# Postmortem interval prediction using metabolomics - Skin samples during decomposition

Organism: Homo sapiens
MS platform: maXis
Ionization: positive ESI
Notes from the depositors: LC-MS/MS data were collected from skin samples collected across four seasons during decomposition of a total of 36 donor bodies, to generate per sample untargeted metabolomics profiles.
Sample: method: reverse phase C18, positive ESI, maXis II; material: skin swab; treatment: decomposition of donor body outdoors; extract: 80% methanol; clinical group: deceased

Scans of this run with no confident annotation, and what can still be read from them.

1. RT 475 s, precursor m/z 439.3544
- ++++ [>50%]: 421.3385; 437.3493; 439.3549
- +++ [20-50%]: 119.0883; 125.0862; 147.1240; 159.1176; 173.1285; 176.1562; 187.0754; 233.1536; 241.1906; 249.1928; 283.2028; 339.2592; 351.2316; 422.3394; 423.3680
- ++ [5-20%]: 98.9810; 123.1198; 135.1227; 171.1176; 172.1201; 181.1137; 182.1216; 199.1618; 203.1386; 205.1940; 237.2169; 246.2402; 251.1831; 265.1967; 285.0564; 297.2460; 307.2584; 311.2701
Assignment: Best ion formula, uncertain: C30H47O2+. This scan alone may not settle the call. Much of the strong signal is not assigned to this ion.

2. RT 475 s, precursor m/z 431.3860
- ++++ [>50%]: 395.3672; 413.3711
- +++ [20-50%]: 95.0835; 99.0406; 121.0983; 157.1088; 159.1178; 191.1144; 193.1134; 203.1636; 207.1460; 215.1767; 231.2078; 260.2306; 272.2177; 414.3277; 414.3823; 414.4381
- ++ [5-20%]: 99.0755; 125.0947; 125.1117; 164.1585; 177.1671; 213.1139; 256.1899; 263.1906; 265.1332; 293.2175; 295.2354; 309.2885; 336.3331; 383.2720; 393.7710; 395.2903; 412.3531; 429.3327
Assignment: Mass differences fit 2 H2O to 395.3672. Best ion formula, uncertain: C29H51O2+. Much of the strong signal is not assigned to this ion.

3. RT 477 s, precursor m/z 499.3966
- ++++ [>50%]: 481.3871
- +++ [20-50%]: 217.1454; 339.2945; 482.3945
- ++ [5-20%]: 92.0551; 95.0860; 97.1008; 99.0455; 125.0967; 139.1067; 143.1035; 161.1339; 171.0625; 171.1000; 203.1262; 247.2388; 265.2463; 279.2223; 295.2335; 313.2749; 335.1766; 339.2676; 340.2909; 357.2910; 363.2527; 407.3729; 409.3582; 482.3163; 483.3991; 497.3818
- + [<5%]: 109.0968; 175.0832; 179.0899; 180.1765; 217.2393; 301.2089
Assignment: Mass differences fit H2O to 481.3871. Best ion formula, uncertain: C29H55O6+. This scan alone may not settle the call.

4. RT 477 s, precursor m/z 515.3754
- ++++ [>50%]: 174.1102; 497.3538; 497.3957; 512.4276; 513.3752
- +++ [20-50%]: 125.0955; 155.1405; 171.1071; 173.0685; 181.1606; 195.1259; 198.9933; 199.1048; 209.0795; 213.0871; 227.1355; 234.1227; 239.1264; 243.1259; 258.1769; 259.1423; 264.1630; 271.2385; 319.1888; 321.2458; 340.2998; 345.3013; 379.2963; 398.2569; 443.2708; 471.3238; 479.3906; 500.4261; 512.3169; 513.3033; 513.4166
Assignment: Best ion formula, uncertain: C32H51O5+. This scan alone may not settle the call. Much of the strong signal is not assigned to this ion.

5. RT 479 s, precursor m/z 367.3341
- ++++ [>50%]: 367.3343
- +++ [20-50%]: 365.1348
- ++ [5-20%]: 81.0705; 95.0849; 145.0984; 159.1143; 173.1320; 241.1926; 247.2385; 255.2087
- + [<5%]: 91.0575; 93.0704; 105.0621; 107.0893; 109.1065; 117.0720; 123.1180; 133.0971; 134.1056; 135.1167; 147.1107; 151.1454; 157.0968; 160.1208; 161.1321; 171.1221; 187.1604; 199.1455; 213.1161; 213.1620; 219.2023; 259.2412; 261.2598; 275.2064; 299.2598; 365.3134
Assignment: Best ion formula, uncertain: C27H43+.

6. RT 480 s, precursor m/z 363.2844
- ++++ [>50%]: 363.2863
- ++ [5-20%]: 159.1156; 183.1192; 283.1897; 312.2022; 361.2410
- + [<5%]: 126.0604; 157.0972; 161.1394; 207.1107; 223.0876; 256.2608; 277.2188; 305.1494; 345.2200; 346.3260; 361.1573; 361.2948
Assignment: Composition C21H40NaO3+; not identified further. Another ion of the same compound would help confirm this.

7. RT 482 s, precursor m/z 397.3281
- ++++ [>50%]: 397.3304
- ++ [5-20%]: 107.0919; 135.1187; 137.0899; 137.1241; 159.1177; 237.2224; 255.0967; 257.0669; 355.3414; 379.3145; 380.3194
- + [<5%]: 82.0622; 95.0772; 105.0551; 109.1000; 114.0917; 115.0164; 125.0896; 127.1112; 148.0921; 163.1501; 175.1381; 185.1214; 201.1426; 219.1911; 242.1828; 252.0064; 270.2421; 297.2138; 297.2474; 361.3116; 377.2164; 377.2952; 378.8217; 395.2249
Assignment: Best ion formula, uncertain: C24H45O4+. This scan alone may not settle the call.

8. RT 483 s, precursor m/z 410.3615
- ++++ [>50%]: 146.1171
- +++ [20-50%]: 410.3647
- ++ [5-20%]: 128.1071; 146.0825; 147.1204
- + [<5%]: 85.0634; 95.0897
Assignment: Best ion formula, uncertain: C25H48NO3+.
